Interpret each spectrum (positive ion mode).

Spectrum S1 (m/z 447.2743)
155.0705 | 100 "C8H11O3+"
81.0706 | 92 "C6H9+"
91.0548 | 81 "C7H7+"
181.0498 | 80 "C9H9O4+"
67.0551 | 77 "C5H7+"
105.0704 | 60 "C8H9+"
95.0861 | 56 "C7H11+"
79.0549 | 55 "C6H7+"
167.0705 | 54 "C9H11O3+"
93.0704 | 52 "C7H9+"
131.0857 | 50 "C10H11+"
133.1013 | 46 "C10H13+"
107.0860 | 46 "C8H11+"
275.2002 | 44 "C18H27O2+"
119.0859 | 43 "C9H11+"
109.1017 | 32 "C8H13+"
55.0552 | 31 "C4H7+"
121.1014 | 30 "C9H13+"
Annotation: Best ion formula, uncertain: C26H39O6+. Collision energy 27.5.

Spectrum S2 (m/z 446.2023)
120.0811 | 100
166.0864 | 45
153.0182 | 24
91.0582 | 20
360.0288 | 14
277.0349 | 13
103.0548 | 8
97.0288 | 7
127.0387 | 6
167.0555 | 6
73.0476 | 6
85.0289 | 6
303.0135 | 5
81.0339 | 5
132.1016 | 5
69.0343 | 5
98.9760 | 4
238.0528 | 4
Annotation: Tentative formulas, best first: C20H32NO10+, score 0.55. The first would be C20H28O10 as [M+NH4]+. Under C20H32NO10+: fragments: 167.0555 C5H11O6+, 166.0864 C9H12NO2+, 153.0182 C7H5O4+, 127.0387 C6H7O3+, 103.0548 C8H7+, 97.0288 C5H5O2+, 85.0289 C4H5O2+, 81.0339 C5H5O+, 69.0343 C4H5O+. Collision energy 27.5.

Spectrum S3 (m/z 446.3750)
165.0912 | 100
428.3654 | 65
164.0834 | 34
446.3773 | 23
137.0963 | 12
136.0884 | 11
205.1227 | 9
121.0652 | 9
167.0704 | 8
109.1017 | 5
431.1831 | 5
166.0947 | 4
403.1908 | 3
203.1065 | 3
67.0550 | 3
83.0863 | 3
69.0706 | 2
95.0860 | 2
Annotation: Neutral losses: H2O to 428.3654. Small ions: 165.0912 C10H13O2+, 137.0963 C9H13O+, 121.0652 C8H9O+, 109.1017 C8H13+. Tentative formulas, best first: C27H48N3O2+, score 0.24. Collision energy 27.5.

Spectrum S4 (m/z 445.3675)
165.0912 | 100 "C10H13O2+"
430.1769 | 43
415.1522 | 35
429.1706 | 27
167.0704 | 25 "C9H11O3+"
69.0707 | 23 "C5H9+"
387.1605 | 19
57.0707 | 17 "C4H9+"
55.0551 | 15 "C4H7+"
81.0705 | 15 "C6H9+"
401.1796 | 14
95.0861 | 13 "C7H11+"
417.2111 | 12
109.1015 | 12 "C8H13+"
402.1853 | 11
83.0863 | 11 "C6H11+"
137.0959 | 11 "C9H13O+"
205.1229 | 10 "C13H17O2+"
Annotation: Likely formula C29H48O3 ([M+H]+, ion C29H49O3+). Likely class: Prenol lipids. Collision energy 27.5.

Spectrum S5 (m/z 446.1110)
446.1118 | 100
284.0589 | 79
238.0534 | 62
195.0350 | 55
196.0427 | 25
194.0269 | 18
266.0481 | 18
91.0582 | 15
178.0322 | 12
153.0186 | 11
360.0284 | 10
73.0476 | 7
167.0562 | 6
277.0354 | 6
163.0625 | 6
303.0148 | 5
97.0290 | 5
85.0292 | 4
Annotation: Neutral losses: C6H10O5 to 284.0589, C6H12O6 to 266.0481. Small ions: 97.0290 C5H5O2+. Tentative formulas, best first: C18H24NO10S+, score 0.44. Collision energy 27.5.

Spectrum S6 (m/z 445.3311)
151.0755 | 100 "C9H11O2+"
81.0706 | 50 "C6H9+"
67.0551 | 43 "C5H7+"
95.0861 | 41 "C7H11+"
191.1068 | 26 "C12H15O2+"
109.1016 | 21 "C8H13+"
167.0706 | 18 "C9H11O3+"
93.0705 | 16 "C7H9+"
79.0550 | 15 "C6H7+"
123.1172 | 13 "C9H15+"
107.0860 | 12 "C8H11+"
135.0806 | 11 "C9H11O+"
69.0707 | 10 "C5H9+"
123.0808 | 10 "C8H11O+"
55.0552 | 10 "C4H7+"
135.1170 | 9 "C10H15+"
121.1014 | 9 "C9H13+"
91.0547 | 8 "C7H7+"
Annotation: Likely formula C28H44O4 ([M+H]+, ion C28H45O4+). Collision energy 27.5.

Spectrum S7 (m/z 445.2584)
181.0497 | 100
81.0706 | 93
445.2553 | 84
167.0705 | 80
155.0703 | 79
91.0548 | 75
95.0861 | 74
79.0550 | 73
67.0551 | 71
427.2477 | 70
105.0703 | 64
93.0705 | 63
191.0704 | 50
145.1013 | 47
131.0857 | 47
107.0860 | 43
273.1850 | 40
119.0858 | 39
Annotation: Neutral losses: H2O to 427.2477. Small ions: 167.0705 C9H11O3+, 155.0703 C8H11O3+, 145.1013 C11H13+, 131.0857 C10H11+, 119.0858 C9H11+, 107.0860 C8H11+, 105.0703 C8H9+, 95.0861 C7H11+, 91.0548 C7H7+. Possible markers: 91.0548 (benzyl or tropylium). Collision energy 27.5.

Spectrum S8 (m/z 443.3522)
95.0861 | 100 "C7H11+"
165.0912 | 88 "C10H13O2+"
81.0706 | 84 "C6H9+"
105.0703 | 83 "C8H9+"
203.1797 | 83 "C15H23+"
107.0860 | 80 "C8H11+"
119.0860 | 73 "C9H11+"
93.0705 | 68 "C7H9+"
109.1017 | 57 "C8H13+"
167.0705 | 57 "C9H11O3+"
151.0755 | 56 "C9H11O2+"
121.1014 | 54 "C9H13+"
133.1014 | 54 "C10H13+"
67.0551 | 47 "C5H7+"
145.1013 | 41 "C11H13+"
91.0548 | 41 "C7H7+"
131.0858 | 41 "C10H11+"
147.1169 | 40 "C11H15+"
Annotation: Likely formula C29H46O3 ([M+H]+, ion C29H47O3+). Collision energy 27.5.

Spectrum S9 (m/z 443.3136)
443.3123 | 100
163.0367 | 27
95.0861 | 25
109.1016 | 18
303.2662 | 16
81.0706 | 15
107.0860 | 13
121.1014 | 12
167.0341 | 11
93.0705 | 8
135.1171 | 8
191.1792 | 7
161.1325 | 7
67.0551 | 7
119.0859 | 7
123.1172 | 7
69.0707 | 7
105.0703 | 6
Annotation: Small ions: 161.1325 C12H17+, 135.1171 C10H15+, 123.1172 C9H15+, 121.1014 C9H13+, 119.0859 C9H11+, 109.1016 C8H13+, 107.0860 C8H11+, 105.0703 C8H9+, 95.0861 C7H11+, 93.0705 C7H9+. Tentative formulas, best first: C26H44NaO4+, score 0.25. Collision energy 27.5.

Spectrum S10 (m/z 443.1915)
123.0443 | 100 "C7H7O2+"
139.0391 | 73 "C7H7O3+"
153.0184 | 44 "C7H5O4+"
135.0806 | 39 "C9H11O+"
233.1172 | 22 "C14H17O3+"
187.1110 | 17
245.1181 | 16 "C15H17O3+"
215.1072 | 12 "C14H15O2+"
263.1281 | 10 "C15H19O4+"
151.0390 | 10 "C8H7O3+"
291.0875 | 9
147.0440 | 8 "C9H7O2+"
159.1170 | 7 "C12H15+"
165.0550 | 6 "C9H9O3+"
273.0764 | 6
70.8965 | 5
159.0804 | 5 "C11H11O+"
67.0552 | 5 "C5H7+"
Annotation: Likely formula C21H30O10 ([M+H]+, ion C21H31O10+). Collision energy 27.5.

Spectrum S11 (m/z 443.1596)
122.0715 | 100 "C6H8N3+"
123.0794 | 96 "C6H9N3+•"
443.1608 | 78 "precursor"
281.1068 | 63 "C12H17N4O2S+"
81.0454 | 20 "C4H5N2+"
82.0533 | 9
153.0183 | 8 "C7H5O4+"
85.0290 | 4 "C4H5O2+"
69.0343 | 4 "C4H5O+"
165.0775 | 4
97.0286 | 3
128.0339 | 3
139.0391 | 3
54.0346 | 3
55.0425 | 2
127.0392 | 2
160.0431 | 2
172.0429 | 2
Annotation: Best ion formula, uncertain: C18H27N4O7S+. Collision energy 27.5.
Possible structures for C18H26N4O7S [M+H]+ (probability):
  Cc1ncc(Cn2c(C)c(CCOC3OC(CO)C(O)C(O)C3O)sc2=O)c(N)n1 (in silico), p=0.17
  not listed, p=0.83

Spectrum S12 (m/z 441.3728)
121.1015 | 100 "C9H13+"
205.1953 | 91 "C15H25+"
81.0706 | 38 "C6H9+"
93.0705 | 23 "C7H9+"
149.1328 | 21 "C11H17+"
95.0862 | 15 "C7H11+"
107.0860 | 15 "C8H11+"
109.1016 | 14 "C8H13+"
135.1172 | 8 "C10H15+"
69.0707 | 8 "C5H9+"
79.0549 | 7 "C6H7+"
423.3606 | 6
119.0857 | 6 "C9H11+"
123.1169 | 6 "C9H15+"
67.0549 | 4
105.0703 | 4
91.0548 | 4
55.0551 | 3
Annotation: Best ion formula, uncertain: C30H49O2+. This spectrum alone may not be enough to confirm it. Collision energy 27.5.

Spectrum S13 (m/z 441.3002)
441.3003 | 100 "precursor"
233.0809 | 40 "C13H13O4+"
181.0495 | 20 "C9H9O4+"
220.0733 | 15 "C12H12O4+•"
69.0707 | 9 "C5H9+"
55.0551 | 8 "C4H7+"
81.0706 | 7 "C6H9+"
109.1014 | 6 "C8H13+"
95.0862 | 5 "C7H11+"
207.0651 | 4 "C11H11O4+"
247.0965 | 4 "C14H15O4+"
67.0551 | 4 "C5H7+"
93.0705 | 4 "C7H9+"
121.1013 | 3 "C9H13+"
83.0861 | 3 "C6H11+"
107.0859 | 3 "C8H11+"
373.2378 | 3 "C23H33O4+ (loss of C5H8)"
317.1758 | 3 "C19H25O4+"
Annotation: [M+H]+ of C28H40O4; probably CCCCCC=CCC=CCCCCCCCc1cc(=O)c2c(O)c(C)c(O)c(C)c2o1 or a near isomer. Collision energy 27.5.
Possible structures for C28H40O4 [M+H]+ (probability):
  CCCCCC=CCC=CCCCCCCCc1cc(=O)c2c(O)c(C)c(O)c(C)c2o1, p=0.77
  not listed, p=0.23

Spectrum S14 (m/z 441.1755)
93.0704 | 100 "C7H9+"
121.1015 | 88 "C9H13+"
113.0237 | 48 "C5H5O3+"
178.0500 | 46
179.0537 | 38
107.0857 | 35 "C8H11+"
149.0963 | 34 "C10H13O+"
99.0443 | 28 "C5H7O2+"
97.0288 | 28 "C5H5O2+"
69.0342 | 27 "C4H5O+"
91.0546 | 26 "C7H7+"
79.0548 | 25 "C6H7+"
105.0702 | 22 "C8H9+"
85.0289 | 20 "C4H5O2+"
81.0340 | 19 "C5H5O+"
119.0856 | 18 "C9H11+"
95.0860 | 17 "C7H11+"
81.0705 | 16 "C6H9+"
Annotation: Likely formula C21H28O10 ([M+H]+, ion C21H29O10+). Collision energy 27.5.
Possible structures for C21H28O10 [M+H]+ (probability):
  CC(C)(O)C1CC=C(C(=O)OCC2OC(Oc3coccc3=O)C(O)C(O)C2O)CC1, p=0.11
  C=CC(C)(O)CCC=C(C)C(=O)OCC1OC(Oc2coccc2=O)C(O)C(O)C1O (in silico), p=0.03
  not listed, p=0.86

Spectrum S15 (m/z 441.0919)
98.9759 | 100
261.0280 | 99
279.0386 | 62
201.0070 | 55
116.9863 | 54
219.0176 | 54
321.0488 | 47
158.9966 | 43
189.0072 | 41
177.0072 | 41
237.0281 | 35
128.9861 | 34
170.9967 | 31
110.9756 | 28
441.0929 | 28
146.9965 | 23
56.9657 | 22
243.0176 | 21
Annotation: Likely metal adduct ion. Collision energy 27.5.

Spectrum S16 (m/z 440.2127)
202.1076 | 100 "C9H16NO4+"
328.1392 | 56 "C15H22NO7+"
127.0393 | 44 "C6H7O3+"
90.0556 | 42 "C3H8NO2+"
109.0289 | 31 "C6H5O2+"
184.0970 | 31 "C9H14NO3+"
364.1607 | 28 "C15H26NO9+ (loss of C3H8O2)"
220.1181 | 25 "C9H18NO5+"
153.0185 | 22 "C7H5O4+"
124.0760 | 22 "C7H10NO+"
72.0452 | 21 "C3H6NO+"
116.0346 | 21 "C4H6NO3+"
81.0343 | 20 "C5H5O+"
230.1029 | 18 "C10H16NO5+"
142.0865 | 16 "C7H12NO2+"
262.1292 | 16 "C11H20NO6+"
98.0243 | 15 "C4H4NO2+"
85.0291 | 13 "C4H5O2+"
Annotation: Likely formula C18H33NO11 ([M+H]+, ion C18H34NO11+). Collision energy 27.5.

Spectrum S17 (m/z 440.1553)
178.0500 | 100 "C9H8NO3+"
132.0445 | 5 "C8H6NO+"
83.0499 | 4 "C5H7O+"
97.0290 | 4
85.0291 | 3
69.0343 | 3
81.0342 | 3
127.0391 | 3
109.0290 | 2
55.0551 | 2
59.0500 | 2
179.0533 | 2
187.0601 | 2
145.0497 | 1
Annotation: Likely formula C20H25NO10 ([M+H]+, ion C20H26NO10+). Collision energy 27.5.

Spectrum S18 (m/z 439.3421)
141.0547 | 100 "C7H9O3+"
123.0443 | 58 "C7H7O2+"
403.3225 | 54 "C26H43O3+ (loss of 2 H2O)"
67.0551 | 51 "C5H7+"
81.0706 | 50 "C6H9+"
95.0862 | 47 "C7H11+"
69.0707 | 34 "C5H9+"
109.1016 | 30 "C8H13+"
167.0343 | 24 "C8H7O4+"
125.0600 | 23 "C7H9O2+"
107.0859 | 22 "C8H11+"
83.0863 | 21 "C6H11+"
119.0858 | 21 "C9H11+"
121.1015 | 19 "C9H13+"
57.0708 | 19 "C4H9+"
139.0753 | 19 "C8H11O2+"
421.3337 | 18
105.0702 | 17 "C8H9+"
Annotation: Likely formula C26H46O5 ([M+H]+, ion C26H47O5+). Collision energy 27.5.

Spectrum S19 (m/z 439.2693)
67.0551 | 100 "C5H7+"
109.1016 | 65 "C8H13+"
439.2693 | 63 "precursor"
211.1329 | 38 "C12H19O3+"
193.1225 | 35 "C12H17O2+"
81.0342 | 33 "C5H5O+"
81.0706 | 27 "C6H9+"
91.0548 | 20 "C7H7+"
119.0859 | 19 "C9H11+"
83.0862 | 17 "C6H11+"
173.1175 | 17 "C9H17O3+"
85.0291 | 16 "C4H5O2+"
93.0705 | 16 "C7H9+"
95.0497 | 16 "C6H7O+"
105.0704 | 14 "C8H9+"
55.0552 | 14 "C4H7+"
79.0549 | 13 "C6H7+"
95.0861 | 12 "C7H11+"
Annotation: Likely formula C24H38O7 ([M+H]+, ion C24H39O7+). Collision energy 27.5.

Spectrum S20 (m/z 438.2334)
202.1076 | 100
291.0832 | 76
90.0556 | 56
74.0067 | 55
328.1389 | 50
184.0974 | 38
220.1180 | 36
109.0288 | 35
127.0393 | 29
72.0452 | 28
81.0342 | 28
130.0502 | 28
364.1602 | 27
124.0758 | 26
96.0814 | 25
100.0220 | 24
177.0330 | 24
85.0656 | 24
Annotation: Small ions: 130.0502 C5H8NO3+, 127.0393 C6H7O3+, 124.0758 C7H10NO+, 109.0288 C6H5O2+, 96.0814 C6H10N+. Collision energy 27.5.

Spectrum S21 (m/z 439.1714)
277.1184 | 100 "C14H17N2O4+"
439.1721 | 36 "precursor"
259.1079 | 35 "C14H15N2O3+"
215.1181 | 13 "C13H15N2O+"
164.0708 | 12 "C9H10NO2+"
138.0551 | 11 "C7H8NO2+"
231.1128 | 10 "C13H15N2O2+"
178.0501 | 9 "C9H8NO3+"
187.1234 | 7 "C12H15N2+"
98.9760 | 6
218.0822 | 5 "C12H12NO3+"
158.0966 | 5 "C11H12N+"
202.0862 | 5 "C12H12NO2+"
156.0807 | 5 "C11H10N+"
151.0627 | 4
233.1285 | 4 "C13H17N2O2+"
94.0656 | 4 "C6H8N+"
277.0366 | 4
Annotation: Likely formula C20H26N2O9 ([M+H]+, ion C20H27N2O9+). Collision energy 27.5.

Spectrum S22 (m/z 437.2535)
67.0550 | 100 "C5H7+"
109.1015 | 65 "C8H13+"
437.2525 | 43 "precursor"
81.0706 | 31 "C6H9+"
93.0704 | 23 "C7H9+"
163.1120 | 22 "C11H15O+"
173.1175 | 20 "C9H17O3+"
55.0551 | 20 "C4H7+"
79.0549 | 19 "C6H7+"
91.0548 | 16 "C7H7+"
83.0863 | 14 "C6H11+"
119.0859 | 12 "C9H11+"
107.0860 | 12 "C8H11+"
145.1012 | 12 "C11H13+"
95.0860 | 11 "C7H11+"
105.0703 | 10 "C8H9+"
83.0498 | 9 "C5H7O+"
135.1170 | 9 "C10H15+"
Annotation: Best ion formula, uncertain: C24H37O7+. Collision energy 27.5.

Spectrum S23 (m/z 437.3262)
141.0547 | 100 "C7H9O3+"
123.0443 | 99 "C7H7O2+"
419.3152 | 66 "C26H43O4+ (loss of H2O)"
401.3048 | 64 "C26H41O3+ (loss of 2 H2O)"
67.0551 | 46 "C5H7+"
125.0599 | 44 "C7H9O2+"
437.3255 | 44 "precursor"
139.0755 | 34 "C8H11O2+"
95.0862 | 29 "C7H11+"
81.0705 | 26 "C6H9+"
317.2463 | 26
69.0706 | 21 "C5H9+"
57.0708 | 21 "C4H9+"
109.1017 | 21 "C8H13+"
345.2422 | 19
107.0858 | 16 "C8H11+"
95.0497 | 16 "C6H7O+"
71.0499 | 15 "C4H7O+"
Annotation: Likely formula C26H44O5 ([M+H]+, ion C26H45O5+). Collision energy 27.5.

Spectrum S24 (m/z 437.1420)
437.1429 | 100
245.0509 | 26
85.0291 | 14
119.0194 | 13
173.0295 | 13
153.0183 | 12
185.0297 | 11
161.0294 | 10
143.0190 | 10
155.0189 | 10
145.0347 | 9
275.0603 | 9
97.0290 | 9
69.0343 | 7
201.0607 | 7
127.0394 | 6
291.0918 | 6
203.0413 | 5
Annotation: Small ions: 153.0183 C7H5O4+, 127.0394 C6H7O3+, 97.0290 C5H5O2+. Collision energy 27.5.

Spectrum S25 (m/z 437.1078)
163.0391 | 100 "C9H7O3+"
135.0442 | 17 "C8H7O2+"
145.0286 | 10 "C9H5O2+"
117.0338 | 8 "C8H5O+"
89.0391 | 8 "C7H5+"
113.0236 | 6 "C5H5O3+"
81.0341 | 5 "C5H5O+"
69.0342 | 5 "C4H5O+"
307.0809 | 4 "C15H15O7+"
275.1379 | 4
181.0500 | 3
414.9620 | 3
85.0289 | 3
71.0592 | 2
109.0287 | 2
257.1285 | 2
74.0065 | 2
79.0548 | 2
Annotation: [M+H]+ of C20H20O11; a weak lead is Erigeside I, O=C(C=Cc1ccc(O)c(O)c1)OCC1OC(Oc2coccc2=O)C(O)C(O)C1O or something close to it. Collision energy 27.5.
Possible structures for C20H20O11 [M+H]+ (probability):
  Erigeside I, O=C(C=Cc1ccc(O)c(O)c1)OCC1OC(Oc2coccc2=O)C(O)C(O)C1O, p=0.69
  O=C(C=Cc1ccc(O)c(O)c1)OC1C(O)C(CO)OC(Oc2coccc2=O)C1O, p=0.04
  not listed, p=0.27

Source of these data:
Species named by the depositors: Syzygium hancei
Acquired on: Q Exactive
Dataset: Reference metabolome of Syzygium hancei, several tissues, redundant spectra removed
